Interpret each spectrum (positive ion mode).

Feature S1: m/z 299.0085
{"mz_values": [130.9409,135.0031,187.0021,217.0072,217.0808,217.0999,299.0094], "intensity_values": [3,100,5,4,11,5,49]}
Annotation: Ranked ion formulas (unconfirmed): C7H12N2O7PS+, score 0.16. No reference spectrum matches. It comes off at 21 s.

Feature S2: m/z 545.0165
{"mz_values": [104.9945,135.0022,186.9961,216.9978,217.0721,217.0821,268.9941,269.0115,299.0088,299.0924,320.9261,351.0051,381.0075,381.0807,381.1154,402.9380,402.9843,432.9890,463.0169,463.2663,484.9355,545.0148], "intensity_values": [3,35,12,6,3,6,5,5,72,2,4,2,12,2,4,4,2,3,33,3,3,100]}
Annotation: Ranked ion formulas (unconfirmed): C15H17N2O18S+, score 0.09. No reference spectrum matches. It comes off at 22 s.

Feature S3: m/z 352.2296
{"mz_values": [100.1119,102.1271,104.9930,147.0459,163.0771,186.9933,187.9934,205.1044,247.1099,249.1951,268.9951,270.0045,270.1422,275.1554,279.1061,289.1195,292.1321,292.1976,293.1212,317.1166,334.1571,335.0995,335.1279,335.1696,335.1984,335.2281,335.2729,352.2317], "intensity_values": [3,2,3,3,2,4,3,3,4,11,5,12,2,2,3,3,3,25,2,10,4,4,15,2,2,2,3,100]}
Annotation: Low-mass fragments fit 102.1271 C6H16N+, 100.1119 C6H14N+. No formula scored well. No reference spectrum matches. It comes off at 25 s.

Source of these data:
Sample origin: Rattus norvegicus
Method: RP LC-QTOF
Material: lipid standards
Study: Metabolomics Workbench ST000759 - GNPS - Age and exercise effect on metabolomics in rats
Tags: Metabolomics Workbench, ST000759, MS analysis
